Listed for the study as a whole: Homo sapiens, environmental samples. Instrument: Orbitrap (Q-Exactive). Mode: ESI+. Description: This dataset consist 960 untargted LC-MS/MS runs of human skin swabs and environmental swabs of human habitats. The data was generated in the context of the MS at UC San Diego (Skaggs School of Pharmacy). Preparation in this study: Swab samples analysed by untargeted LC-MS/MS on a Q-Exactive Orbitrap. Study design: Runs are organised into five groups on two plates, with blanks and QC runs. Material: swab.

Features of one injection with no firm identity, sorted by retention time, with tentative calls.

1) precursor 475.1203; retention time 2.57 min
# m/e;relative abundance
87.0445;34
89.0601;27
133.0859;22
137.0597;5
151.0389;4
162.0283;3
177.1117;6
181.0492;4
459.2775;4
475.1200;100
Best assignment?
Tentatively COc1cc(C(=O)OCC2OC(Oc3ccc(O)cc3OC)C(O)C(O)C2O)ccc1O or a related isomer (C21H24O11, [M+Na]+). (p = 0.50).
Annotated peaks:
  475.1200 = C21H24NaO11+ precursor
  181.0492 = C9H9O4+
  177.1117 = C8H17O4+
  151.0389 = C8H7O3+
  137.0597 = C8H9O2+
  133.0859 = C6H13O3+
  89.0601 = C4H9O2+
  87.0445 = C4H7O2+

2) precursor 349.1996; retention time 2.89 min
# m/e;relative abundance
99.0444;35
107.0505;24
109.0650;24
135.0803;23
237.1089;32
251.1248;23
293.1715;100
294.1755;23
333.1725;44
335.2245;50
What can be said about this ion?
Tentative composition C20H29O5+. This ion alone may not settle the call.

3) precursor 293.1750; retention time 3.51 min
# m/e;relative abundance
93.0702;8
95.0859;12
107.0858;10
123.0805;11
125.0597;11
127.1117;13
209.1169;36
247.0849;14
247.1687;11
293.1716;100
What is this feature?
Precursor loses CH2O2 to 247.1687. Low-mass fragments fit 127.1117 C8H15O+, 125.0597 C7H9O2+, 123.0805 C8H11O+, 107.0858 C8H11+, 95.0859 C7H11+, 93.0702 C7H9+. No confident formula. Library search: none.

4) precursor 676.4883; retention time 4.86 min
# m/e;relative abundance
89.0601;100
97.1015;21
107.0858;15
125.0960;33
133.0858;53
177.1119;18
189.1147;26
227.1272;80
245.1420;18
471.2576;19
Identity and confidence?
Low-mass fragments fit 133.0858 C6H13O3+, 125.0960 C8H13O+, 107.0858 C8H11+, 97.1015 C7H13+, 89.0601 C4H9O2+. No confident formula. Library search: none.

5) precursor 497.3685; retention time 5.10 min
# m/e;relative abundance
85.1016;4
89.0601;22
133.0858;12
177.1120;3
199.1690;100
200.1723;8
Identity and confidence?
Ion formula C25H53O9+; adduct and structure open. Likely class: Organooxygen compounds. This scan alone may not settle the call. (p = 0.95).
Annotated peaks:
  199.1690 = C12H23O2+
  133.0858 = C6H13O3+
  89.0601 = C4H9O2+

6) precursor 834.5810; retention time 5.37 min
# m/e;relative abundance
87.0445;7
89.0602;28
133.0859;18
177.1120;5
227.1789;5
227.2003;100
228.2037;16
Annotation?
Likely CCCCCCCCCCCC(=O)OCCOCCOCCOCCOCCOCCOCCOCCOCCOCCOCCOCCOCCOCCO or a close isomer (C40H80O16, [M+NH4]+). Likely class: Fatty Acyls. (p = 0.74).
Possible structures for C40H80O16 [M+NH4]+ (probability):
  0.74 CCCCCCCCCCCC(=O)OCCOCCOCCOCCOCCOCCOCCOCCOCCOCCOCCOCCOCCOCCO
  0.26 something else
Annotated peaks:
  227.2003 = C14H27O2+
  227.1789 = C17H23+
  177.1120 = C8H17O4+
  133.0859 = C6H13O3+
  89.0602 = C4H9O2+
  87.0445 = C4H7O2+

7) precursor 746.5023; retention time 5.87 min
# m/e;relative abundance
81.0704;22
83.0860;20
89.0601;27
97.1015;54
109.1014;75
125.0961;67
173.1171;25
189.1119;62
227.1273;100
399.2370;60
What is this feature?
Low-mass fragments fit 173.1171 C9H17O3+, 125.0961 C8H13O+, 109.1014 C8H13+, 97.1015 C7H13+, 89.0601 C4H9O2+, 83.0860 C6H11+, 81.0704 C6H9+. Candidate ion formulas, none certain: C39H72NO12+ (93% of fragment height). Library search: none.

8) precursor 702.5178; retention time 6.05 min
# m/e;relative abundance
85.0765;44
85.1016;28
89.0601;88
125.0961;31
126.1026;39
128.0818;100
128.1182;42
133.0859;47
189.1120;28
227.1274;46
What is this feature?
Tentative composition C38H72NO10+. This scan alone may not settle the call. (p = 0.73).
Possible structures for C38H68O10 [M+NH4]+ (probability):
  0.19 CCCCCCCCCc1ccc(OCCOCCOCCOCCOCCOCCOCCOCCOC(=O)CCCCCC)cc1
  0.81 something else
Annotated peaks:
  227.1274 = C12H19O4+
  189.1120 = C9H17O4+
  125.0961 = C8H13O+
  85.1016 = C6H13+

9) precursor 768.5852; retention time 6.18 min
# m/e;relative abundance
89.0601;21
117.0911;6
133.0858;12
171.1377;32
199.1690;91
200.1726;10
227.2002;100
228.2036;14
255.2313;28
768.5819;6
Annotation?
C40H82NO12+; most likely C40H78O12 as [M+NH4]+. No structure assigned. (p = 0.81).
Possible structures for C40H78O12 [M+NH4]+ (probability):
  0.43 CCCCCCCCCCCC(=O)OCCOCCOCCOCCOCCOCCOCCOCCOCCOC(=O)CCCCCCCCC
  0.03 CCCCCCCCCCCCCC(=O)OCCOCCOCCOCCOCCOCCOCCOCCOCCOC(=O)CCCCCCC (in silico)
  0.54 something else
Annotated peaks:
  768.5819 = C40H82NO12+ precursor
  255.2313 = C16H31O2+
  227.2002 = C14H27O2+
  199.1690 = C12H23O2+
  171.1377 = C10H19O2+
  133.0858 = C6H13O3+
  117.0911 = C6H13O2+
  89.0601 = C4H9O2+
